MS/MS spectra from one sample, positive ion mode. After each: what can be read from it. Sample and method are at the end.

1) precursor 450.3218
[60.0448,902]|[81.0700,179] C6H9+|[93.0699,92] C7H9+|[95.0855,157] C7H11+|[107.0856,134] C8H11+|[109.1012,141] C8H13+|[121.1013,127] C9H13+|[133.1013,112] C10H13+|[135.1170,108] C10H15+|[145.1013,93] C11H13+|[147.1169,119] C11H15+|[159.1168,116] C12H15+|[161.1325,92] C12H17+|[213.1641,105] C16H21+|[319.2419,98] C24H31+ (loss of C2H13NO5)|[337.2521,400] C24H33O+ (loss of C2H11NO4)|[338.2554,125]|[355.2628,999] C24H35O2+ (loss of C2H9NO3)|[356.2661,300]|[357.2782,292] C24H37O2+ (loss of C2H7NO3)|[373.2736,330] C24H37O3+ (loss of C2H7NO2)|[397.3106,157]
Assignment: Tentative composition C26H44NO5+. Likely class: Steroids and steroid derivatives. Retention time: 5.1 min.

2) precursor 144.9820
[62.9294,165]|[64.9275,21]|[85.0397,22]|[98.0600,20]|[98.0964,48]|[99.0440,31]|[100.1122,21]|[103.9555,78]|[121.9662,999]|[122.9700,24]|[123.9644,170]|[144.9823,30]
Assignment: Likely inorganic or metal-containing ion. Retention time: 5.1 min.

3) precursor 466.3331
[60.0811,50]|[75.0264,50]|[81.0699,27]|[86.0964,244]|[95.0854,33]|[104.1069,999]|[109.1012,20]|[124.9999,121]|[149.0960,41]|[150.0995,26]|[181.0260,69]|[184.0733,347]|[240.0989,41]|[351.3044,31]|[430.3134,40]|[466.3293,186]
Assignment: Small ions: 104.1069 C5H14NO+, 86.0964 C5H12N+. Often a marker: 104.1069 (choline); isomers are possible. Retention time: 5.1 min.

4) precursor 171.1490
[55.0551,105] C4H7+ (loss of C5H12N2O)|[67.0550,43] C5H7+ (loss of C4H12N2O)|[69.0706,41] C5H9+ (loss of C4H10N2O)|[72.0446,521] C3H6NO+ (loss of C6H13N)|[81.0705,19]|[83.0856,178] C6H11+ (loss of C3H8N2O)|[86.0973,58] C5H12N+ (loss of C4H7NO)|[89.0709,792] C3H9N2O+ (loss of C6H10)|[90.0748,30]|[97.1017,18]|[98.9849,20]|[107.0864,35] C8H11+ (loss of CH8N2O)|[109.1024,35]|[129.0710,18]|[130.0621,18]|[131.0872,52]|[143.0870,20]|[148.9783,28]|[171.1491,999] C9H19N2O+ (precursor)
Assignment: Ion C9H19N2O+, likely [M+H]+ of C9H18N2O; structure open. Retention time: 5.2 min.
Structure candidates for C9H18N2O [M+H]+, most likely first: 0.48 3-Cyclohexyl-1,1-dimethylurea, CN(C)C(=O)NC1CCCCC1; 0.52 something else

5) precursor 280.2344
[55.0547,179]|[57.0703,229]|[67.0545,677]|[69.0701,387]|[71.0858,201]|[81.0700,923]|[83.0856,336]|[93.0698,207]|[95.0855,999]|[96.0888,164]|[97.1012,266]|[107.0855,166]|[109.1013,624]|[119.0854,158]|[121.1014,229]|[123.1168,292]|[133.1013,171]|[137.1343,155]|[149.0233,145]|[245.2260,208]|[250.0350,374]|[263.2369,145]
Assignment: Tentative composition C18H31O2+. The selected precursor is its M+1 isotope peak. Retention time: 5.2 min.

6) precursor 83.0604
[55.0546,105]|[56.0499,999] C3H6N+ (loss of HCN)|[57.0535,25]|[74.0972,54]|[83.0604,849] C4H7N2+ (precursor)
Assignment: Ion C4H7N2+, likely [M+H]+ of C4H6N2; structure open. A better scan would help confirm this. Retention time: 5.2 min.
Structure candidates for C4H6N2 [M+H]+, most likely first: 0.34 Fomepizole, Cc1cn[nH]c1; 0.06 4-methylimidazole, Cc1cnc[nH]1; 0.60 something else

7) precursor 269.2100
[55.0183,66] C3H3O+|[55.0547,65] C4H7+|[57.0339,51] C3H5O+|[67.0545,103] C5H7+|[69.0701,55] C5H9+|[81.0700,167] C6H9+ (loss of C10H20O3)|[85.1012,85] C6H13+ (loss of C10H16O3)|[93.0698,76] C7H9+ (loss of C9H20O3)|[95.0855,150] C7H11+ (loss of C9H18O3)|[97.1012,71] C7H13+ (loss of C9H16O3)|[107.0854,64] C8H11+ (loss of C8H18O3)|[109.1012,114] C8H13+ (loss of C8H16O3)|[113.0961,77] C7H13O+ (loss of C9H16O2)|[121.1012,100] C9H13+ (loss of C7H16O3)|[123.1169,74] C9H15+ (loss of C7H14O3)|[125.0962,236] C8H13O+ (loss of C8H16O2)|[135.1170,77] C10H15+ (loss of C6H14O3)|[141.1275,201] C9H17O+ (loss of C7H12O2)|[155.1067,999] C9H15O2+ (loss of C7H14O)|[156.1100,119]|[223.2056,150] C15H27O+ (loss of CH2O2)|[251.2002,146] C16H27O2+ (loss of H2O)
Assignment: Tentatively the lipid FA 16:2;O (C16H28O3, [M+H]+). Retention time: 5.2 min.

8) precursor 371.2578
[81.0699,76] C6H9+|[93.0698,56] C7H9+|[95.0854,74] C7H11+|[97.0647,90] C6H9O+|[107.0855,64] C8H11+|[119.0855,46] C9H11+|[121.1012,77] C9H13+|[135.1169,90] C10H15+|[147.1169,45] C11H15+|[149.0960,74] C10H13O+|[153.0909,47] C9H13O2+|[159.1167,46] C12H15+|[161.0960,107] C11H13O+|[163.1116,59] C11H15O+|[175.1118,88] C12H15O+ (loss of C12H20O2)|[175.1480,71] C13H19+ (loss of C11H16O3)|[199.1483,70] C15H19+ (loss of C9H16O3)|[217.1585,104] C15H21O+ (loss of C9H14O2)|[235.1689,427] C15H23O2+ (loss of C9H12O)|[236.1723,77]|[353.2469,88] C24H33O2+ (loss of H2O)|[371.2578,999] C24H35O3+ (precursor)
Assignment: Likely 3-oxochola-4,6-dien-24-oate, CC(CCC(=O)O)C1CCC2C3C=CC4=CC(=O)CCC4(C)C3CCC12C (C24H34O3, [M+H]+). Likely class: Steroids and steroid derivatives. Retention time: 5.2 min.
Structure candidates for C24H34O3 [M+H]+, most likely first: 0.86 3-oxochola-4,6-dien-24-oate, CC(CCC(=O)O)C1CCC2C3C=CC4=CC(=O)CCC4(C)C3CCC12C; 0.03 C=CCC1CC2=CC(=O)CCC2(C)C2CCC3(C)C(CC(=O)O)CCC3C12; 0.11 something else

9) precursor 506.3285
[69.0702,125] C5H9+|[81.0699,229] C6H9+|[95.0855,261] C7H11+|[96.0807,999] C6H10N+|[98.0964,158] C6H12N+|[104.1069,366] C5H14NO+|[107.0856,150] C8H11+|[109.1012,201] C8H13+|[114.0914,674] C6H12NO+|[121.1013,141] C9H13+|[126.0220,317] C2H8NO3S+|[135.1167,158] C10H15+|[147.1168,137] C11H15+|[149.1326,124] C11H17+|[161.1325,149] C12H17+|[175.1481,127] C13H19+|[184.0733,237] C9H12O4+•|[194.0578,218] C10H10O4+•|[201.1642,199] C15H21+|[215.1793,149] C16H23+|[313.2729,165] C19H37O3+ (loss of C10H11NOS)|[506.3281,267] C29H48NO4S+ (precursor)
Assignment: Ion C29H48NO4S+, likely [M+H-2H2O]+ of C29H51NO6S; structure open. A better scan would help confirm this. Retention time: 5.3 min.
Structure candidates for C29H51NO6S [M+H-2H2O]+, most likely first: 0.35 3alpha,7alpha-dihydroxy-5beta-cholestan-26-oyl taurine, CC(CCCC(C)C1CCC2C3C(O)CC4CC(O)CCC4(C)C3CCC12C)C(=O)NCCS(=O)(=O)O; 0.65 something else

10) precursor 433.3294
[81.0700,222] C6H9+|[95.0855,304] C7H11+|[97.1012,150] C7H13+|[105.0698,145] C8H9+|[107.0856,209] C8H11+|[109.1012,319] C8H13+|[119.0856,190] C9H11+|[121.1013,158] C9H13+|[133.1013,163] C10H13+|[135.1168,155] C10H15+|[145.1014,223] C11H13+|[147.1170,205] C11H15+|[159.1168,266] C12H15+|[161.1324,191] C12H17+|[199.1483,153] C15H19+|[213.1640,136] C16H21+|[253.1947,206]|[271.2052,217] C19H27O+ (loss of C8H18O3)|[379.2997,271] C27H39O+ (loss of 3 H2O)|[397.3101,999] C27H41O2+ (loss of 2 H2O)|[398.3135,348]|[415.3212,244] C27H43O3+ (loss of H2O)
Assignment: Tentatively trihydroxycholestanoic acid, CC(CCCC(C)C1CCC2C3C(O)CC4CC(O)CCC4(C)C3CC(O)C12C)C(=O)O or a related isomer (C27H46O5, [M+H-H2O]+). Likely class: Steroids and steroid derivatives. Retention time: 5.3 min.
Structure candidates, most likely first: 0.05 3beta,4beta-dihydroxycholest-5-en-26-oate, CC(CCCC(C)C1CCC2C3CC=C4C(O)C(O)CCC4(C)C3CCC12C)C(=O)O as [M+H]+; 0.04 trihydroxycholestanoic acid, CC(CCCC(C)C1CCC2C3C(O)CC4CC(O)CCC4(C)C3CC(O)C12C)C(=O)O as [M+H-H2O]+; 0.03 CC(CCCC(C)C1CC(O)C2C3C(O)CC4CC(O)CCC4(C)C3CCC12C)C(=O)O as [M+H-H2O]+; 0.03 CC(CCCC(C)C1C(O)CC2C3C(O)CC4CC(O)CCC4(C)C3CCC21C)C(=O)O as [M+H-H2O]+; 0.85 something else

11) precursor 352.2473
[57.0703,76] C4H9+|[67.0546,81] C5H7+|[69.0702,85] C5H9+|[71.0857,107] C5H11+|[81.0699,178] C6H9+|[83.0857,82] C6H11+|[89.0596,73]|[90.0550,137]|[93.0698,96] C7H9+|[95.0855,152] C7H11+|[107.0854,114] C8H11+|[109.1012,273] C8H13+|[121.1012,101] C9H13+|[122.1094,88]|[123.1169,230] C9H15+|[133.1013,85] C10H13+|[135.1170,105] C10H15+|[147.1171,89] C11H15+|[193.1227,76] C12H17O2+ (loss of C8H17NO2)|[272.2125,130] C19H28O+•|[301.2153,999]|[302.2186,275]
Assignment: Tentative composition C20H34NO4+. Retention time: 5.3 min.
Structure candidates for C20H30O4 [M+NH4]+, most likely first: 0.07 CC(C)(OO)C1=CC2=CCC3C(C)(C(=O)O)CCCC3(C)C2CC1; 0.06 9,13-Epidioxy-8(14)-abieten-18-oic acid, CC(C)C12C=C3CCC4C(C)(C(=O)O)CCCC4(C)C3(CC1)OO2; 0.04 CC(C)C1=CC23CCC4C(C)(C(=O)O)CCCC4(C)C2CC1OO3; 0.83 something else

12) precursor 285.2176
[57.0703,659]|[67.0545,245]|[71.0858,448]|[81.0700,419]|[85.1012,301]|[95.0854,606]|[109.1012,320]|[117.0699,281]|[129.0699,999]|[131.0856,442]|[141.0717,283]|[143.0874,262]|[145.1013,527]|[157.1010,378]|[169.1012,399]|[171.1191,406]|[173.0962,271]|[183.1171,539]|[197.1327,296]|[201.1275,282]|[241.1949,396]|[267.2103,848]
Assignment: Small ions: 109.1012 C8H13+, 95.0854 C7H11+, 85.1012 C6H13+, 81.0700 C6H9+, 71.0858 C5H11+, 67.0545 C5H7+, 57.0703 C4H9+. Retention time: 5.3 min.

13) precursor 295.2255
[67.0545,385] C5H7+|[69.0701,239] C5H9+|[71.0857,618] C5H11+|[79.0543,277] C6H7+|[81.0700,575] C6H9+|[83.0856,217] C6H11+|[93.0698,581] C7H9+|[95.0855,548] C7H11+|[99.0804,438] C6H11O+ (loss of C12H20O2)|[107.0855,387] C8H11+ (loss of C10H20O3)|[109.1012,320] C8H13+ (loss of C10H18O3)|[111.0804,336] C7H11O+ (loss of C11H20O2)|[119.0856,216] C9H11+ (loss of C9H20O3)|[121.1012,439] C9H13+ (loss of C9H18O3)|[133.1013,228] C10H13+ (loss of C8H18O3)|[135.1169,507] C10H15+ (loss of C8H16O3)|[137.0963,229] C9H13O+ (loss of C9H18O2)|[149.1325,211] C11H17+ (loss of C7H14O3)|[151.1118,248] C10H15O+ (loss of C8H16O2)|[161.1323,192] C12H17+ (loss of C6H14O3)|[179.1431,999] C12H19O+ (loss of C6H12O2)|[277.2155,617] C18H29O2+ (loss of H2O)
Assignment: Ion C18H31O3+, likely [M+H]+ of C18H30O3; structure open. Likely class: Fatty Acyls. Retention time: 5.3 min.

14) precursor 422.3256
[81.0700,260] C6H9+|[85.0285,305] C4H5O2+|[95.0855,284] C7H11+|[107.0855,220] C8H11+|[109.1012,276] C8H13+|[119.0855,183] C9H11+|[121.1012,197] C9H13+|[133.1013,169] C10H13+|[145.1013,474] C11H13+|[147.1169,185] C11H15+|[149.1325,247] C11H17+|[215.1795,298] C16H23+|[309.2566,999] C23H33+ (loss of C2H11NO4)|[310.2598,313]|[337.2514,278] C24H33O+ (loss of CH11NO3)|[355.2628,825] C24H35O2+ (loss of CH9NO2)|[356.2663,259]|[369.2783,251] C25H37O2+ (loss of 2 H2O + NH3)|[373.2734,711] C24H37O3+ (loss of CH7NO)|[374.2773,226]|[405.3008,522] C25H41O4+ (loss of NH3)|[406.3042,189]
Assignment: [M+NH4]+ of C25H40O4; probably methyl (3alpha)-3-hydroxy-12-oxocholan-24-oate, COC(=O)CCC(C)C1CCC2C3CCC4CC(O)CCC4(C)C3CC(=O)C12C or a near isomer. Likely class: Steroids and steroid derivatives. Retention time: 5.3 min.
Structure candidates for C25H40O4 [M+NH4]+, most likely first: 0.35 methyl (3alpha)-3-hydroxy-12-oxocholan-24-oate, COC(=O)CCC(C)C1CCC2C3CCC4CC(O)CCC4(C)C3CC(=O)C12C; 0.09 COC1CCC2(C)C(CCC3C2CC(=O)C2(C)C(C(C)CCC(=O)O)CCC32)C1; 0.03 COC(=O)CCC(C)C1CCC2C3CCC4CCCCC4(C)C3C(O)C(=O)C12C; 0.53 something else

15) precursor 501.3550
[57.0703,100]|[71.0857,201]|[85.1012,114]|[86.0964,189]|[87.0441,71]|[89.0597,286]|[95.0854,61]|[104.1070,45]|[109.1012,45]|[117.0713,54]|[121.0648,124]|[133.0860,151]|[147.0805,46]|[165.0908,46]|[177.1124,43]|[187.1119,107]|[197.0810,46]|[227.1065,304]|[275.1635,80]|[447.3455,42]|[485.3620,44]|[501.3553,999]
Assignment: Small ions: 109.1012 C8H13+, 104.1070 C5H14NO+, 95.0854 C7H11+, 89.0597 C4H9O2+, 87.0441 C4H7O2+, 86.0964 C5H12N+, 85.1012 C6H13+, 71.0857 C5H11+, 57.0703 C4H9+. Often a marker: 89.0597 (polyethylene glycol unit), 86.0964 (leucine or isoleucine immonium); isomers are possible. Formula candidates: C26H49N2O7+ 0.10. Retention time: 5.3 min.

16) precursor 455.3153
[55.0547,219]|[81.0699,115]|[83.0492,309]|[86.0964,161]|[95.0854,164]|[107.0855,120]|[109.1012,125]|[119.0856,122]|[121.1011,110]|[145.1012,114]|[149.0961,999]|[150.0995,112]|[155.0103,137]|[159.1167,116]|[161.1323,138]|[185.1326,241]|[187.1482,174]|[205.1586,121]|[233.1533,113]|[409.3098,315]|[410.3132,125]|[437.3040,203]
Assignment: Precursor loses H2O to 437.3040, CH2O2 to 409.3098. Small ions: 161.1323 C12H17+, 159.1167 C12H15+, 145.1012 C11H13+, 121.1011 C9H13+, 119.0856 C9H11+, 109.1012 C8H13+, 107.0855 C8H11+, 95.0854 C7H11+, 86.0964 C5H12N+, 81.0699 C6H9+, 55.0547 C4H7+. Often a marker: 86.0964 (leucine or isoleucine immonium); isomers are possible. Retention time: 5.3 min.

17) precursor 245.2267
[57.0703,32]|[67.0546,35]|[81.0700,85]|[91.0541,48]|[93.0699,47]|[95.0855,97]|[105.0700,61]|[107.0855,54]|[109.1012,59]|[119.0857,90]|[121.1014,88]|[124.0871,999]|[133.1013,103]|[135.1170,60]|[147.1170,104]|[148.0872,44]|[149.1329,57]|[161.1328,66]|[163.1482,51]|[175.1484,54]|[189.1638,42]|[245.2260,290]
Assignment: Composition C18H29+; not identified further. Much of the strong signal is not assigned to this ion. Retention time: 5.4 min.

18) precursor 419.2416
[81.0700,127] C6H9+|[93.0699,67] C7H9+|[95.0855,163] C7H11+|[107.0855,85] C8H11+|[109.1012,97] C8H13+|[119.0856,51] C9H11+|[121.1013,47] C9H13+|[123.1168,87] C9H15+|[133.1013,56] C10H13+|[147.1170,43] C11H15+|[151.0755,47] C9H11O2+|[151.1117,56] C10H15O+|[181.0861,52] C10H13O3+|[195.1019,61] C11H15O3+|[197.0811,999] C10H13O4+|[198.0845,115]|[219.1016,44] C13H15O3+|[231.1013,87] C14H15O3+ (loss of C10H20O3)|[235.0960,55] C13H15O4+ (loss of C11H20O2)|[237.1119,75] C13H17O4+ (loss of C11H18O2)|[383.3308,49]|[401.2322,44] C24H33O5+ (loss of H2O)
Assignment: Ion C24H35O6+, likely [M+H]+ of C24H34O6; structure open. Likely class: Prenol lipids. Retention time: 5.4 min.
Structure candidates for C24H34O6 [M+H]+, most likely first: 0.11 COC1=C(OC)C(=O)C(CC=C(C)CCC=C(C)CCCC(C)C(=O)O)=C(C)C1=O (in silico); 0.89 something else

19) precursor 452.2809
[59.0495,70] C3H7O+|[69.0701,93] C5H9+|[74.0061,259] C2H4NS+|[81.0700,251] C6H9+|[83.0856,74] C6H11+|[85.0284,81] C4H5O2+|[93.0699,92] C7H9+|[95.0855,229] C7H11+|[107.0855,131] C8H11+|[109.1012,203] C8H13+|[120.0115,207] C3H6NO2S+|[121.1012,134] C9H13+|[123.1169,104] C9H15+|[135.1169,117] C10H15+|[138.0221,137] C3H8NO3S+|[149.1325,114] C11H17+|[162.0218,999] C5H8NO3S+|[163.1480,65] C12H19+|[180.0325,103] C5H10NO4S+|[357.2786,164] C24H37O2+ (loss of CH5NO2S)|[399.3253,179]|[447.3471,65]
Assignment: Tentatively CC(=O)NC(CS(=O)CC=C(C)CCC=C(C)CCC=C(C)CCC=C(C)C)C(=O)O (C25H41NO4S, [M+H]+). Retention time: 5.4 min.
Structure candidates for C25H41NO4S [M+H]+, most likely first: 0.51 CC(=O)NC(CS(=O)CC=C(C)CCC=C(C)CCC=C(C)CCC=C(C)C)C(=O)O; 0.49 something else

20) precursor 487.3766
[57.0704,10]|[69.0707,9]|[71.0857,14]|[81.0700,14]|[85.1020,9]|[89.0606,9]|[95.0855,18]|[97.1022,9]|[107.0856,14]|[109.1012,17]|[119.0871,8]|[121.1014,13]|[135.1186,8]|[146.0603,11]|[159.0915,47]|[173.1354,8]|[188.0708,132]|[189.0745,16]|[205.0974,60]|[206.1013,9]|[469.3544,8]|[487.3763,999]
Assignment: Small ions: 159.0915 C10H11N2+, 121.1014 C9H13+, 109.1012 C8H13+, 107.0856 C8H11+, 97.1022 C7H13+, 95.0855 C7H11+, 89.0606 C4H9O2+, 85.1020 C6H13+, 81.0700 C6H9+, 71.0857 C5H11+, 69.0707 C5H9+, 57.0704 C4H9+. Often a marker: 159.0915 (tryptophan immonium); isomers are possible. Retention time: 5.4 min.

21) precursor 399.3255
[72.0810,875]|[81.0699,615] C6H9+|[85.0284,245] C4H5O2+|[93.0698,263] C7H9+|[95.0854,758] C7H11+|[97.1011,255] C7H13+|[107.0855,432] C8H11+|[109.1012,526] C8H13+|[118.0862,846]|[121.1012,484] C9H13+|[133.1013,334] C10H13+|[135.1169,627] C10H15+|[137.0459,256]|[147.1168,460] C11H15+|[149.1325,439] C11H17+|[161.1323,522] C12H17+|[163.1480,269] C12H19+|[175.1481,394] C13H19+|[189.1639,352] C14H21+|[203.1795,282] C15H23+ (loss of C12H20O2)|[215.1793,457] C16H23+ (loss of C11H20O2)|[399.3257,999] C27H43O2+ (precursor)
Assignment: Composition C27H43O2+; not identified further. Likely class: Steroids and steroid derivatives. Retention time: 5.4 min.
Structure candidates, most likely first: 0.11 3-hydroxy-5-cholestenoic acid, CC(CCCC(C)C1CCC2C3CC=C4CC(O)CCC4(C)C3CCC12C)C(=O)O as [M+H-H2O]+; 0.08 3beta,7beta-Dihydroxy-5beta-cholestan-26-oic acid, CC(CCCC(C)C1CCC2C3C(O)CC4CC(O)CCC4(C)C3CCC12C)C(=O)O as [M+H-2H2O]+; 0.03 CC(CCC(O)C(C)C(=O)O)C1CCC2C3CCC4CC(O)CCC4(C)C3CCC12C as [M+H-2H2O]+; 0.78 something else

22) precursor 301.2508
[81.0699,359] C6H9+|[95.0854,357] C7H11+|[105.0699,230] C8H9+ (loss of C13H24O)|[107.0855,250] C8H11+ (loss of C13H22O)|[109.1012,282] C8H13+ (loss of C13H20O)|[119.0856,192] C9H11+ (loss of C12H22O)|[121.1012,239] C9H13+ (loss of C12H20O)|[123.1168,181] C9H15+ (loss of C12H18O)|[133.1013,295] C10H13+ (loss of C11H20O)|[135.1169,445] C10H15+ (loss of C11H18O)|[147.1169,365] C11H15+ (loss of C10H18O)|[149.0961,270] C10H13O+ (loss of C11H20)|[149.1325,223] C11H17+ (loss of C10H16O)|[159.1167,180] C12H15+ (loss of C9H18O)|[161.1323,266] C12H17+ (loss of C9H16O)|[173.1325,308] C13H17+ (loss of C8H16O)|[175.1481,193] C13H19+ (loss of C8H14O)|[189.1638,217] C14H21+ (loss of C7H12O)|[201.1640,213] C15H21+ (loss of C6H12O)|[283.2411,999] C21H31+ (loss of H2O)|[284.2446,292]|[301.2515,452] C21H33O+ (precursor)
Assignment: Composition C21H33O+; not identified further. Likely class: Steroids and steroid derivatives. A better scan would help confirm this. Retention time: 5.4 min.
Structure candidates, most likely first: 0.36 3alpha-hydroxy-5alpha-pregnan-20-one, CC(=O)C1CCC2C3CCC4CC(O)CCC4(C)C3CCC12C as [M+H-H2O]+; 0.06 CC12CCCCC1=CCC1C2CCC2(C)C(CC=O)CCC12 as [M+H]+; 0.05 CC(=O)C1CCC2C3CCC4CCCCC4(C)C3CC(O)C12C as [M+H-H2O]+; 0.04 CC12CCC3C(CCC4CC(O)CCC43C)C1CCC2CC=O as [M+H-H2O]+; 0.49 something else

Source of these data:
Source: Mus musculus
Acquired on: Q-Exactive
Preparation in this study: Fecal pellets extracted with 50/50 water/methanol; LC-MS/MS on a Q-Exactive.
Latitude and longitude as deposited: 32.84 N, 117.26 W
Genotype: LDLR knockout
Material: feces
Treatment: intermittent hypoxia (IHH)
Medium: high-fat diet
Setting: In chamber
Time: collection 13
Extract: 50/50 water/methanol
Dose: 8 weeks
Cage: 1
Title: Mouse Fecal Metabolites
Accession: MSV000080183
